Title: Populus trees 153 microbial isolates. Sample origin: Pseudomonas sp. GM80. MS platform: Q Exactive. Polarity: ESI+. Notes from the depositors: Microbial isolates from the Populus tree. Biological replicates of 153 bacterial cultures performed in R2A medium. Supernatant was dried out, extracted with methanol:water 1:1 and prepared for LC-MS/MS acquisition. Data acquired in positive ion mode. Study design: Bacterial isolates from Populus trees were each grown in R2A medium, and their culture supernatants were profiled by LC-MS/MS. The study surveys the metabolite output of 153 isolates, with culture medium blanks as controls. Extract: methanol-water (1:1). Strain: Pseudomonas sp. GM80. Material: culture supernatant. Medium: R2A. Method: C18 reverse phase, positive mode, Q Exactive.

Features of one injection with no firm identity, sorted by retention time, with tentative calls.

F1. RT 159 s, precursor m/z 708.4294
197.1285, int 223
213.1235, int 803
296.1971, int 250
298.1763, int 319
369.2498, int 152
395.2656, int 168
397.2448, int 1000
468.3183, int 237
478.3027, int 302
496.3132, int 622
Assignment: Likely CC(C)C(NC(=O)C(NC(=O)C1CCCN1C(=O)C(N)C(C)O)C(C)C)C(=O)NC(C(=O)N1CCCC1C(=O)N1CCCC1C(=O)O)C(C)C or a close isomer (C34H57N7O9, [M+H]+). Likely class: Polypeptides.
Structure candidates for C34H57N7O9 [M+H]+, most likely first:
  80% CC(C)C(NC(=O)C(NC(=O)C1CCCN1C(=O)C(N)C(C)O)C(C)C)C(=O)NC(C(=O)N1CCCC1C(=O)N1CCCC1C(=O)O)C(C)C
  20% not listed
Peak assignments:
  496.3132: C24H42N5O6+
  298.1763: C14H24N3O4+
  296.1971: C15H26N3O3+
  213.1235: C10H17N2O3+
  197.1285: C10H17N2O2+

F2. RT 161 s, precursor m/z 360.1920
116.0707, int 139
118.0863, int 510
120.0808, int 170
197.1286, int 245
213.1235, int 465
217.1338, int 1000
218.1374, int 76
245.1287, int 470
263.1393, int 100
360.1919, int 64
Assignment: [M+H]+ of C19H25N3O4; a weak lead is Pro-Phe-Pro, O=C(NC(Cc1ccccc1)C(=O)N1CCCC1C(=O)O)C1CCCN1 or something close to it. Likely class: Polypeptides.
Structure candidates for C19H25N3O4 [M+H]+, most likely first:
  28% Pro-Phe-Pro, O=C(NC(Cc1ccccc1)C(=O)N1CCCC1C(=O)O)C1CCCN1
  22% Phe-Pro-Pro, NC(Cc1ccccc1)C(=O)N1CCCC1C(=O)N1CCCC1C(=O)O
  50% not listed
Peak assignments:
  360.1919: C19H26N3O4+ precursor
  263.1393: C14H19N2O3+ (loss of C5H7NO)
  245.1287: C14H17N2O2+
  217.1338: C13H17N2O+
  213.1235: C10H17N2O3+
  197.1286: C10H17N2O2+
  118.0863: C5H12NO2+
  116.0707: C5H10NO2+

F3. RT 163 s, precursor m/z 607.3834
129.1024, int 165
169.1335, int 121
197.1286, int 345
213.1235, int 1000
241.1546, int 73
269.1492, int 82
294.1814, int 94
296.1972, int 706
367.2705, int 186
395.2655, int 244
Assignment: [M+H]+ of C30H50N6O7; a weak lead is CC(C)C(NC(=O)C1CCCN1)C(=O)NC(C(=O)NC(C(=O)N1CCCC1C(=O)N1CCCC1C(=O)O)C(C)C)C(C)C or something close to it. Likely class: Polypeptides.
Structure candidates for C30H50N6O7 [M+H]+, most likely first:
  62% CC(C)C(NC(=O)C1CCCN1)C(=O)NC(C(=O)NC(C(=O)N1CCCC1C(=O)N1CCCC1C(=O)O)C(C)C)C(C)C
  4% CC(C)C(N)C(=O)N1CCCC1C(=O)NC(C(=O)NC(C(=O)N1CCCC1C(=O)N1CCCC1C(=O)O)C(C)C)C(C)C (in silico)
  34% not listed
Peak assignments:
  395.2655: C20H35N4O4+
  296.1972: C15H26N3O3+
  294.1814: C15H24N3O3+
  269.1492: C13H21N2O4+
  241.1546: C12H21N2O3+
  213.1235: C10H17N2O3+
  197.1286: C10H17N2O2+
  169.1335: C9H17N2O+

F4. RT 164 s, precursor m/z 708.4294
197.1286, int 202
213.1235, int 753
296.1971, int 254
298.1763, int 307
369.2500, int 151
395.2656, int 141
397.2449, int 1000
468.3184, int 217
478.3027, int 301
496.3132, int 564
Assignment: Likely CC(C)C(NC(=O)C(NC(=O)C1CCCN1C(=O)C(N)C(C)O)C(C)C)C(=O)NC(C(=O)N1CCCC1C(=O)N1CCCC1C(=O)O)C(C)C or a close isomer (C34H57N7O9, [M+H]+). Likely class: Polypeptides.
Structure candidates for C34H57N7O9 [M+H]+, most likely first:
  80% CC(C)C(NC(=O)C(NC(=O)C1CCCN1C(=O)C(N)C(C)O)C(C)C)C(=O)NC(C(=O)N1CCCC1C(=O)N1CCCC1C(=O)O)C(C)C
  20% not listed
Peak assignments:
  496.3132: C24H42N5O6+
  298.1763: C14H24N3O4+
  296.1971: C15H26N3O3+
  213.1235: C10H17N2O3+
  197.1286: C10H17N2O2+

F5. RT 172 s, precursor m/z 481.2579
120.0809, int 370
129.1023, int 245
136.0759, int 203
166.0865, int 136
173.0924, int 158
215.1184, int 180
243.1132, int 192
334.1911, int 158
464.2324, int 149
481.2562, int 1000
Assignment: Best ion formula, uncertain: C25H33N6O4+. This scan alone may not settle the call.
Peak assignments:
  481.2562: C25H33N6O4+ precursor
  334.1911: C21H24N3O+
  243.1132: C14H15N2O2+
  215.1184: C13H15N2O+
  173.0924: C7H13N2O3+
  166.0865: C9H12NO2+
  136.0759: C8H10NO+

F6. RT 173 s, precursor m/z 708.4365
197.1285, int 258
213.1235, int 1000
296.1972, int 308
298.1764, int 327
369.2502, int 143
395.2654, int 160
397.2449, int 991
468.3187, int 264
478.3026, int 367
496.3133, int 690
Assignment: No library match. No confident formula.

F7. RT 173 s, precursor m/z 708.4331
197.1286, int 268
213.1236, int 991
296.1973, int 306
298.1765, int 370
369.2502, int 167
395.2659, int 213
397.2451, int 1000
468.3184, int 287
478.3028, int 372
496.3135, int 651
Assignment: Likely CC(C)C(NC(=O)C(NC(=O)C1CCCN1C(=O)C(N)C(C)O)C(C)C)C(=O)NC(C(=O)N1CCCC1C(=O)N1CCCC1C(=O)O)C(C)C or a close isomer (C34H57N7O9, [M+H]+). Likely class: Polypeptides.
Structure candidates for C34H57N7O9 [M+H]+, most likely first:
  80% CC(C)C(NC(=O)C(NC(=O)C1CCCN1C(=O)C(N)C(C)O)C(C)C)C(=O)NC(C(=O)N1CCCC1C(=O)N1CCCC1C(=O)O)C(C)C
  20% not listed
Peak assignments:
  496.3135: C24H42N5O6+
  369.2502: C18H33N4O4+
  298.1765: C14H24N3O4+
  296.1973: C15H26N3O3+
  213.1236: C10H17N2O3+
  197.1286: C10H17N2O2+

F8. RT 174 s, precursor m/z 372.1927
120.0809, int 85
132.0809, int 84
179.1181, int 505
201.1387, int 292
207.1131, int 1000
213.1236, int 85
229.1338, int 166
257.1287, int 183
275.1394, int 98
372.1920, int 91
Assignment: Ion C20H26N3O4+, likely [M+H]+ of C20H25N3O4; structure open. Likely class: Carboxylic acids and derivatives. This scan alone may not settle the call.
Peak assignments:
  372.1920: C20H26N3O4+ precursor
  275.1394: C15H19N2O3+ (loss of C5H7NO)
  257.1287: C15H17N2O2+
  229.1338: C14H17N2O+
  213.1236: C10H17N2O3+
  207.1131: C11H15N2O2+
  201.1387: C13H17N2+
  179.1181: C10H15N2O+
  132.0809: C9H10N+

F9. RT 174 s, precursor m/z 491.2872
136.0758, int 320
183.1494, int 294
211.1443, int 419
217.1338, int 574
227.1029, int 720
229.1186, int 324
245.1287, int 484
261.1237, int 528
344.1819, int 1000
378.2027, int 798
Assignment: Ion C25H39N4O6+, likely [M+H]+ of C25H38N4O6; structure open.
Peak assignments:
  378.2027: C19H28N3O5+
  344.1819: C15H26N3O6+
  261.1237: C14H17N2O3+
  245.1287: C14H17N2O2+
  229.1186: C10H17N2O4+
  227.1029: C10H15N2O4+
  217.1338: C13H17N2O+
  211.1443: C11H19N2O2+
  183.1494: C10H19N2O+
  136.0758: C8H10NO+

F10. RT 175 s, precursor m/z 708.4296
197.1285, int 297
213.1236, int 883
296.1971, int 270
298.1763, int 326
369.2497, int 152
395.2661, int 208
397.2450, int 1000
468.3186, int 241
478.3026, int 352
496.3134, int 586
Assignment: Likely CC(C)C(NC(=O)C(NC(=O)C1CCCN1C(=O)C(N)C(C)O)C(C)C)C(=O)NC(C(=O)N1CCCC1C(=O)N1CCCC1C(=O)O)C(C)C or a close isomer (C34H57N7O9, [M+H]+). Likely class: Polypeptides.
Structure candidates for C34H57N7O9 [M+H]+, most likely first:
  80% CC(C)C(NC(=O)C(NC(=O)C1CCCN1C(=O)C(N)C(C)O)C(C)C)C(=O)NC(C(=O)N1CCCC1C(=O)N1CCCC1C(=O)O)C(C)C
  20% not listed
Peak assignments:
  496.3134: C24H42N5O6+
  395.2661: C20H35N4O4+
  298.1763: C14H24N3O4+
  296.1971: C15H26N3O3+
  213.1236: C10H17N2O3+
  197.1285: C10H17N2O2+

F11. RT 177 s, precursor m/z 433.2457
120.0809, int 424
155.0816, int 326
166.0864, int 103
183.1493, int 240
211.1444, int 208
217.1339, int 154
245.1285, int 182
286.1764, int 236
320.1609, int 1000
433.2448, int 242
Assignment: Best ion formula, uncertain: C22H33N4O5+. This spectrum alone may not be enough to confirm it.
Structure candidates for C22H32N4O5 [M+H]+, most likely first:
  17% CC(NC(=O)C(NC(=O)C(N)Cc1ccccc1)C(C)C)C(=O)N1CCCC1C(=O)O
  83% not listed
Peak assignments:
  433.2448: C22H33N4O5+ precursor
  320.1609: C16H22N3O4+
  286.1764: C13H24N3O4+
  245.1285: C14H17N2O2+
  217.1339: C13H17N2O+
  211.1444: C11H19N2O2+
  183.1493: C10H19N2O+
  166.0864: C9H12NO2+
  155.0816: C7H11N2O2+

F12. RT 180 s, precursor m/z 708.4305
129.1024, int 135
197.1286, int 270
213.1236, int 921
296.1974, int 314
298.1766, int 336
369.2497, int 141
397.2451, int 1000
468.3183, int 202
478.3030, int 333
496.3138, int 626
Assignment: Likely CC(C)C(NC(=O)C(NC(=O)C1CCCN1C(=O)C(N)C(C)O)C(C)C)C(=O)NC(C(=O)N1CCCC1C(=O)N1CCCC1C(=O)O)C(C)C or a close isomer (C34H57N7O9, [M+H]+). Likely class: Polypeptides.
Structure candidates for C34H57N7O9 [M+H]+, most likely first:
  78% CC(C)C(NC(=O)C(NC(=O)C1CCCN1C(=O)C(N)C(C)O)C(C)C)C(=O)NC(C(=O)N1CCCC1C(=O)N1CCCC1C(=O)O)C(C)C
  22% not listed
Peak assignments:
  496.3138: C24H42N5O6+
  296.1974: C15H26N3O3+
  213.1236: C10H17N2O3+
  197.1286: C10H17N2O2+

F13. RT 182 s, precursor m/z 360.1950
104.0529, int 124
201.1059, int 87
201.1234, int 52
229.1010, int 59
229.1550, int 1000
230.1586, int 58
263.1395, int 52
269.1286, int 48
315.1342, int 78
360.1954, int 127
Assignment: [M+H]+ of C16H29N3O4S; a weak lead is Met-Pro-Ile, CCC(C)C(NC(=O)C1CCCN1C(=O)C(N)CCSC)C(=O)O or something close to it.
Peak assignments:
  360.1954: C16H30N3O4S+ precursor
  263.1395: C14H19N2O3+ (loss of C2H11NOS)
  229.1550: C11H21N2O3+
  229.1010: C10H17N2O2S+
  201.1234: C9H17N2O3+
  201.1059: C9H17N2OS+
  104.0529: C4H10NS+

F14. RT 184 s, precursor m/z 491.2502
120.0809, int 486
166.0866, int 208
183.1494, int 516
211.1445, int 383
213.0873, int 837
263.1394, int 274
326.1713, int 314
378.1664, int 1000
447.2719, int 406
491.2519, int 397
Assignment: Ion C24H35N4O7+, likely [M+H]+ of C24H34N4O7; structure open. This scan alone may not settle the call.
Peak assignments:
  491.2519: C24H35N4O7+ precursor
  378.1664: C18H24N3O6+
  326.1713: C15H24N3O5+
  263.1394: C14H19N2O3+
  213.0873: C9H13N2O4+
  211.1445: C11H19N2O2+
  183.1494: C10H19N2O+
  166.0866: C9H12NO2+

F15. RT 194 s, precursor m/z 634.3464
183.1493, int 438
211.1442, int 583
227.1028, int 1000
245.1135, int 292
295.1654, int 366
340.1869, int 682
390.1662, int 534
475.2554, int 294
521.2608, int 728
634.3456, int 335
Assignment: [M+H]+ of C31H47N5O9; a weak lead is CCC(C)C(NC(=O)C(Cc1ccc(O)cc1)NC(=O)C(CC(C)C)NC(=O)C1CCCN1C(=O)C(N)CCC(=O)O)C(=O)O or something close to it. Likely class: Polypeptides.
Peak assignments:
  634.3456: C31H48N5O9+ precursor
  521.2608: C25H37N4O8+
  475.2554: C24H35N4O6+
  390.1662: C19H24N3O6+
  340.1869: C16H26N3O5+
  295.1654: C15H23N2O4+
  245.1135: C10H17N2O5+
  227.1028: C10H15N2O4+
  211.1442: C11H19N2O2+
  183.1493: C10H19N2O+

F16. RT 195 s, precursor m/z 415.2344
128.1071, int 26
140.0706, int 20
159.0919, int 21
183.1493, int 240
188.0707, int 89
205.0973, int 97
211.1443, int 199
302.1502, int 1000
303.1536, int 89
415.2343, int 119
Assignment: [M+H]+ of C22H30N4O4; a weak lead is CCC(C)C(N)C(=O)N1CCCC1C(=O)NC(Cc1c[nH]c2ccccc12)C(=O)O or something close to it. Likely class: Carboxylic acids and derivatives.
Structure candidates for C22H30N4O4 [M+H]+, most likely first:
  11% CC(C)CC(N)C(=O)N1CCCC1C(=O)NC(Cc1c[nH]c2ccccc12)C(=O)O
  6% CCC(C)C(N)C(=O)N1CCCC1C(=O)NC(Cc1c[nH]c2ccccc12)C(=O)O
  83% not listed
Peak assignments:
  415.2343: C22H31N4O4+ precursor
  302.1502: C16H20N3O3+
  211.1443: C11H19N2O2+
  205.0973: C11H13N2O2+
  188.0707: C11H10NO2+
  183.1493: C10H19N2O+

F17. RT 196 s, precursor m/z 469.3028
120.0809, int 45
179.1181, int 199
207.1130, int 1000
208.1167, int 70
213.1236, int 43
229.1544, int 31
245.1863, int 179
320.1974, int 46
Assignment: Best ion formula, uncertain: C23H41N4O6+. Another ion of the same compound would help confirm this.
Peak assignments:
  320.1974: C17H26N3O3+
  245.1863: C12H25N2O3+
  213.1236: C10H17N2O3+
  207.1130: C11H15N2O2+
  179.1181: C10H15N2O+

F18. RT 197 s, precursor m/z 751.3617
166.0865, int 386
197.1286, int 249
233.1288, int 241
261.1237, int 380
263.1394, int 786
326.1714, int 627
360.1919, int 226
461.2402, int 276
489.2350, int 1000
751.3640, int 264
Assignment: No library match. Formula candidates: C32H55N4O16+, score 0.18.

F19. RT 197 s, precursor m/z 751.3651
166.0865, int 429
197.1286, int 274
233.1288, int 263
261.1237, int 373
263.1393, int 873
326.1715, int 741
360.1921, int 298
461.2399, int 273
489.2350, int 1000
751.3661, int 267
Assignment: Likely CC(C)C(NC(=O)C1CCCN1C(=O)C(N)Cc1ccc(O)cc1)C(=O)NC(CCC(=O)O)C(=O)N1CCCC1C(=O)NC(Cc1ccccc1)C(=O)O or a close isomer (C38H50N6O10, [M+H]+). Likely class: Carboxylic acids and derivatives. This scan alone may not settle the call.
Structure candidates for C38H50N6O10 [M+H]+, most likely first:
  74% CC(C)C(NC(=O)C1CCCN1C(=O)C(N)Cc1ccc(O)cc1)C(=O)NC(CCC(=O)O)C(=O)N1CCCC1C(=O)NC(Cc1ccccc1)C(=O)O
  26% not listed
Peak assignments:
  751.3661: C38H51N6O10+ precursor
  489.2350: C24H33N4O7+
  360.1921: C19H26N3O4+
  326.1715: C15H24N3O5+
  263.1393: C14H19N2O3+
  261.1237: C14H17N2O3+
  233.1288: C13H17N2O2+
  197.1286: C10H17N2O2+
  166.0865: C9H12NO2+

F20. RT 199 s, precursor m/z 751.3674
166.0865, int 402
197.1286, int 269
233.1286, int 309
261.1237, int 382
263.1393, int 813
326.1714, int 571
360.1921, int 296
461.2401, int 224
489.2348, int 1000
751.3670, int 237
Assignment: Likely CC(C)C(NC(=O)C1CCCN1C(=O)C(N)Cc1ccc(O)cc1)C(=O)NC(CCC(=O)O)C(=O)N1CCCC1C(=O)NC(Cc1ccccc1)C(=O)O or a close isomer (C38H50N6O10, [M+H]+). Likely class: Carboxylic acids and derivatives.
Structure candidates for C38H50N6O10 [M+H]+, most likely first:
  78% CC(C)C(NC(=O)C1CCCN1C(=O)C(N)Cc1ccc(O)cc1)C(=O)NC(CCC(=O)O)C(=O)N1CCCC1C(=O)NC(Cc1ccccc1)C(=O)O
  22% not listed
Peak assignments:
  751.3670: C38H51N6O10+ precursor
  489.2348: C24H33N4O7+
  360.1921: C19H26N3O4+
  326.1714: C15H24N3O5+
  263.1393: C14H19N2O3+
  261.1237: C14H17N2O3+
  233.1286: C13H17N2O2+
  197.1286: C10H17N2O2+
  166.0865: C9H12NO2+

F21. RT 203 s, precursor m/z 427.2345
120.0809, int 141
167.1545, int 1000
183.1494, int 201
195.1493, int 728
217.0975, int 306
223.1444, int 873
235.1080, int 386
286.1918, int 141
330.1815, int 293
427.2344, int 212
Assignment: Best ion formula, uncertain: C23H31N4O4+.
Peak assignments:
  427.2344: C23H31N4O4+ precursor
  330.1815: C18H24N3O3+ (loss of C5H7NO)
  286.1918: C17H24N3O+
  235.1080: C12H15N2O3+
  223.1444: C12H19N2O2+
  217.0975: C12H13N2O2+
  195.1493: C11H19N2O+
  183.1494: C10H19N2O+
  167.1545: C10H19N2+

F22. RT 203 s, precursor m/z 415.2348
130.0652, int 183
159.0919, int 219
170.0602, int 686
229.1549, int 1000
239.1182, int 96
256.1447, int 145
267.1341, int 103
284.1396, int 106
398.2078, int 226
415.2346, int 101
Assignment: [M+H]+ of C22H30N4O4; a weak lead is CCC(C)C(NC(=O)C1CCCN1C(=O)C(N)Cc1c[nH]c2ccccc12)C(=O)O or something close to it.
Structure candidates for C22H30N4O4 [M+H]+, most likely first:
  10% CCC(C)C(NC(=O)C1CCCN1C(=O)C(N)Cc1c[nH]c2ccccc12)C(=O)O
  6% CC(C)CC(NC(=O)C1CCCN1C(=O)C(N)Cc1c[nH]c2ccccc12)C(=O)O
  84% not listed
Peak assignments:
  415.2346: C22H31N4O4+ precursor
  398.2078: C22H28N3O4+ (loss of NH3)
  284.1396: C16H18N3O2+
  267.1341: C13H19N2O4+
  256.1447: C15H18N3O+
  239.1182: C15H15N2O+
  229.1549: C11H21N2O3+
  170.0602: C11H8NO+
  159.0919: C10H11N2+
  130.0652: C9H8N+

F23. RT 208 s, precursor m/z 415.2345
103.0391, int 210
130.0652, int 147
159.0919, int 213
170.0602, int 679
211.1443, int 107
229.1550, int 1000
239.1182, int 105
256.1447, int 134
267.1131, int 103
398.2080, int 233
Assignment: [M+H]+ of C22H30N4O4; a weak lead is CCC(C)C(NC(=O)C1CCCN1C(=O)C(N)Cc1c[nH]c2ccccc12)C(=O)O or something close to it.
Structure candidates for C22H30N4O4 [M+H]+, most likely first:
  10% CCC(C)C(NC(=O)C1CCCN1C(=O)C(N)Cc1c[nH]c2ccccc12)C(=O)O
  6% CC(C)CC(NC(=O)C1CCCN1C(=O)C(N)Cc1c[nH]c2ccccc12)C(=O)O
  84% not listed
Peak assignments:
  398.2080: C22H28N3O4+ (loss of NH3)
  267.1131: C16H15N2O2+
  256.1447: C15H18N3O+
  239.1182: C15H15N2O+
  229.1550: C11H21N2O3+
  211.1443: C11H19N2O2+
  170.0602: C11H8NO+
  159.0919: C10H11N2+
  130.0652: C9H8N+
  103.0391: C4H7O3+

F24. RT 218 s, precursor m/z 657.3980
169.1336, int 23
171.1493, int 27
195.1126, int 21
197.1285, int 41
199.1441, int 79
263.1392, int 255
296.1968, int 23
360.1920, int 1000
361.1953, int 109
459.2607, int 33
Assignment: Likely CC(C)C(N)C(=O)NC(C(=O)NC(C(=O)N1CCCC1C(=O)N1CCCC1C(=O)NC(Cc1ccccc1)C(=O)O)C(C)C)C(C)C or a close isomer (C34H52N6O7, [M+H]+). Likely class: Polypeptides.
Structure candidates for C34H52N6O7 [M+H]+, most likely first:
  72% CC(C)C(N)C(=O)NC(C(=O)NC(C(=O)N1CCCC1C(=O)N1CCCC1C(=O)NC(Cc1ccccc1)C(=O)O)C(C)C)C(C)C
  28% not listed
Peak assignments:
  360.1920: C19H26N3O4+
  263.1392: C14H19N2O3+
  199.1441: C10H19N2O2+
  197.1285: C10H17N2O2+

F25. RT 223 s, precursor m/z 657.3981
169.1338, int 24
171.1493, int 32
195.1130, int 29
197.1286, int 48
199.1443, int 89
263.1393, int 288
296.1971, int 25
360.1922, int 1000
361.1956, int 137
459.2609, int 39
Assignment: Likely CC(C)C(N)C(=O)NC(C(=O)NC(C(=O)N1CCCC1C(=O)N1CCCC1C(=O)NC(Cc1ccccc1)C(=O)O)C(C)C)C(C)C or a close isomer (C34H52N6O7, [M+H]+). Likely class: Polypeptides.
Structure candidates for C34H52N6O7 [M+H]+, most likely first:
  72% CC(C)C(N)C(=O)NC(C(=O)NC(C(=O)N1CCCC1C(=O)N1CCCC1C(=O)NC(Cc1ccccc1)C(=O)O)C(C)C)C(C)C
  28% not listed
Peak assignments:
  360.1922: C19H26N3O4+
  263.1393: C14H19N2O3+
  199.1443: C10H19N2O2+
  197.1286: C10H17N2O2+

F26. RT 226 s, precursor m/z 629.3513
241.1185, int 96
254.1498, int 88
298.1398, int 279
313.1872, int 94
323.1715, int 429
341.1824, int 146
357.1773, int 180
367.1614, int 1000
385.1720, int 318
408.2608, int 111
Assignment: Best ion formula, uncertain: C28H49N6O10+.
Peak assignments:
  385.1720: C16H25N4O7+
  341.1824: C15H25N4O5+
  298.1398: C13H20N3O5+
  254.1498: C12H20N3O3+
  241.1185: C11H17N2O4+

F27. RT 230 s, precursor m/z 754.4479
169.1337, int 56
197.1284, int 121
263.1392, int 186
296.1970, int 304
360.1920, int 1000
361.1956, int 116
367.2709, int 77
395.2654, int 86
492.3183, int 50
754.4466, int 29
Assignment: Best ion formula, uncertain: C39H60N7O8+.
Structure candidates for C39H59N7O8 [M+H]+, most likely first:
  7% CC(C)C(NC(=O)C1CCCN1)C(=O)NC(C(=O)NC(C(=O)N1CCCC1C(=O)N1CCCC1C(=O)NC(Cc1ccccc1)C(=O)O)C(C)C)C(C)C (in silico)
  3% CC(C)C(N)C(=O)N1CCCC1C(=O)NC(C(=O)NC(C(=O)N1CCCC1C(=O)N1CCCC1C(=O)NC(Cc1ccccc1)C(=O)O)C(C)C)C(C)C (in silico)
  90% not listed
Peak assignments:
  754.4466: C39H60N7O8+ precursor
  492.3183: C25H42N5O5+
  367.2709: C19H35N4O3+
  296.1970: C15H26N3O3+
  263.1392: C14H19N2O3+
  197.1284: C10H17N2O2+
  169.1337: C9H17N2O+

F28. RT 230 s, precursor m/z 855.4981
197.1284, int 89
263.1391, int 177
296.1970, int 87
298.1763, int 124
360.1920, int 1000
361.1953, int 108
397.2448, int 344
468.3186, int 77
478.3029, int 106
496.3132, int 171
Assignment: [M+H]+ of C43H66N8O10; a weak lead is CC(C)C(NC(=O)C(NC(=O)C1CCCN1C(=O)C(N)C(C)O)C(C)C)C(=O)NC(C(=O)N1CCCC1C(=O)N1CCCC1C(=O)NC(Cc1ccccc1)C(=O)O)C(C)C or something close to it. Likely class: Polypeptides.
Structure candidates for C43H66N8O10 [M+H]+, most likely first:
  62% CC(C)C(NC(=O)C(NC(=O)C1CCCN1C(=O)C(N)C(C)O)C(C)C)C(=O)NC(C(=O)N1CCCC1C(=O)N1CCCC1C(=O)NC(Cc1ccccc1)C(=O)O)C(C)C
  38% not listed
Peak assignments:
  298.1763: C14H24N3O4+
  296.1970: C15H26N3O3+
  263.1391: C14H19N2O3+
  197.1284: C10H17N2O2+

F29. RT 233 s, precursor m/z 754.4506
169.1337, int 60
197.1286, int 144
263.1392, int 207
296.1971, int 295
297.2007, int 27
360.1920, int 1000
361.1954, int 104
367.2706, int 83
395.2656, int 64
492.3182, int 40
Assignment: Ion C39H60N7O8+, likely [M+H]+ of C39H59N7O8; structure open. Likely class: Polypeptides.
Structure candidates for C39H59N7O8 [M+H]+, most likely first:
  12% CC(C)C(N)C(=O)N1CCCC1C(=O)NC(C(=O)NC(C(=O)N1CCCC1C(=O)N1CCCC1C(=O)NC(Cc1ccccc1)C(=O)O)C(C)C)C(C)C (in silico)
  88% not listed
Peak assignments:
  492.3182: C25H42N5O5+
  296.1971: C15H26N3O3+
  263.1392: C14H19N2O3+
  197.1286: C10H17N2O2+
  169.1337: C9H17N2O+

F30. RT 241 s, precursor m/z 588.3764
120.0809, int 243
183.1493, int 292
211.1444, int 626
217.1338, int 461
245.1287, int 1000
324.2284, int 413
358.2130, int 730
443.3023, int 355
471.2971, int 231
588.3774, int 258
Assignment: [M+H]+ of C31H49N5O6; a weak lead is CCC(C)C(NC(=O)C1CCCN1C(=O)C(N)Cc1ccccc1)C(=O)NC(CC(C)C)C(=O)NC(C(=O)O)C(C)C or something close to it. Likely class: Polypeptides.
Structure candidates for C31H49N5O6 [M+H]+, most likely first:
  15% CCC(C)C(NC(=O)C(NC(=O)C1CCCN1C(=O)C(N)Cc1ccccc1)C(C)CC)C(=O)NC(C(=O)O)C(C)C
  4% CCC(C)C(NC(=O)C1CCCN1C(=O)C(N)Cc1ccccc1)C(=O)NC(CC(C)C)C(=O)NC(C(=O)O)C(C)C
  81% not listed
Peak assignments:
  588.3774: C31H50N5O6+ precursor
  471.2971: C26H39N4O4+
  443.3023: C25H39N4O3+
  358.2130: C20H28N3O3+
  324.2284: C17H30N3O3+
  245.1287: C14H17N2O2+
  217.1338: C13H17N2O+
  211.1444: C11H19N2O2+
  183.1493: C10H19N2O+
